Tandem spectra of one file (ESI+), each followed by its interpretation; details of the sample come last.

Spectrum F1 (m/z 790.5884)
{"peaks": {"59.049": [0.113, "C3H7O+"], "97.064": 0.036, "99.080": [0.077, "C6H11O+"], "104.107": 0.038, "115.075": [0.200, "C6H11O2+"], "117.054": [0.156, "C5H9O3+"], "117.091": [1.000, "C6H13O2+"], "157.122": 0.037, "175.132": [0.259, "C9H19O3+"], "233.174": [0.068, "C12H25O4+"]}}
What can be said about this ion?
[M+NH4]+ of C39H80O14, probably CC(O)COC(C)COC(C)COC(C)COC(C)COC(C)COC(C)COC(C)COC(C)COC(C)COC(C)COC(C)COC(C)CO. Class: Organooxygen compounds. Confidence 0.73. Retention 9.3 min.
Structure candidates for C39H80O14 [M+NH4]+, most likely first: CC(O)COC(C)COC(C)COC(C)COC(C)COC(C)COC(C)COC(C)COC(C)COC(C)COC(C)COC(C)COC(C)CO, p=0.73; other, p=0.27

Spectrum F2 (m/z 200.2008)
{"peaks": {"88.075": [0.022, "C4H10NO+"], "102.091": [0.014, "C5H12NO+ loss of C7H14"], "177.070": 0.021, "194.069": 0.005, "195.081": 0.008, "200.200": [1.000, "C12H26NO+ (precursor)"]}}
What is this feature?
Ion C12H26NO+, likely [M+H]+ of C12H25NO; structure open. Confidence 0.76. Retention 9.1 min.
Structure candidates for C12H25NO [M+H]+, most likely first: Dodecanamide, CCCCCCCCCCCC(N)=O, p=0.30; N-decylacetamide, CCCCCCCCCCNC(C)=O, p=0.04; other, p=0.66

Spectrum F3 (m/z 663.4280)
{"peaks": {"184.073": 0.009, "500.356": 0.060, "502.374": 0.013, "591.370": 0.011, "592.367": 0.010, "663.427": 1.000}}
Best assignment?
Best ion formula, uncertain: C32H64NaO12+. This ion alone may not settle the call. Retention 9.2 min.

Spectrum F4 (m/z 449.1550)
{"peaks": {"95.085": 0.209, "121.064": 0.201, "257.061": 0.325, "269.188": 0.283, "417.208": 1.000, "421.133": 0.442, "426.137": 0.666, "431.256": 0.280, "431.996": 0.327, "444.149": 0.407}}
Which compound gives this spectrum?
Fragments with one fitting formula: 121.064 C8H9O+, 95.085 C7H11+. Retention 9.1 min.

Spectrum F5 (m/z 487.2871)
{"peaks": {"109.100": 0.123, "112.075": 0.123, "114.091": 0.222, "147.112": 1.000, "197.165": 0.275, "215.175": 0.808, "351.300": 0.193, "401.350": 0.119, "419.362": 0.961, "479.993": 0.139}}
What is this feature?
Fragments with one fitting formula: 147.112 C6H15N2O2+, 114.091 C6H12NO+, 112.075 C6H10NO+, 109.100 C8H13+. Retention 9.1 min.

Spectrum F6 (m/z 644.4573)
{"peaks": {"59.049": 0.033, "73.064": [0.434, "C4H9O+"], "87.044": 0.032, "117.090": 0.035, "131.070": [0.155, "C6H11O3+"], "145.085": [1.000, "C7H13O3+"], "184.072": 0.031, "606.346": 0.021}}
Best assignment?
Ion C31H66NO12+, likely [M+NH4]+ of C31H62O12; structure open. Confidence 0.72. Retention 9.2 min.

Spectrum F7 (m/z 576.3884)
{"peaks": {"79.054": [0.008, "C6H7+"], "91.054": [0.010, "C7H7+"], "93.069": [0.011, "C7H9+"], "104.106": [0.010, "C5H14NO+"], "105.069": [0.008, "C8H9+"], "119.085": [0.009, "C9H11+"], "131.085": [0.009, "C10H11+"], "192.122": [0.009, "C8H18NO4+"], "413.267": [0.015, "C26H37O4+"], "576.387": [1.000, "C33H54NO7+ (precursor)"]}}
Identity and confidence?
Best ion formula, uncertain: C33H54NO7+. Confidence 0.70. Retention 9.2 min.

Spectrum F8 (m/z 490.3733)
{"peaks": {"86.096": 0.015, "104.107": [0.518, "C5H14NO+"], "105.110": 0.030, "132.102": [0.151, "C6H14NO2+"], "490.373": [1.000, "C26H52NO7+ (precursor)"]}}
Best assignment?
[M+H]+ of C26H51NO7; probably LDGCC 16:0, CCCCCCCCCCCCCCCC(=O)OCC(O)COC(OCC[N+](C)(C)C)C(=O)[O-] or a near isomer. Confidence 0.84. Retention 9.2 min.
Structure candidates for C26H51NO7 [M+H]+, most likely first: LDGCC 16:0, CCCCCCCCCCCCCCCC(=O)OCC(O)COC(OCC[N+](C)(C)C)C(=O)[O-], p=0.84; other, p=0.16

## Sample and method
Source given for the study: environmental samples
Instrument: LTQ Orbitrap Elite
Sample: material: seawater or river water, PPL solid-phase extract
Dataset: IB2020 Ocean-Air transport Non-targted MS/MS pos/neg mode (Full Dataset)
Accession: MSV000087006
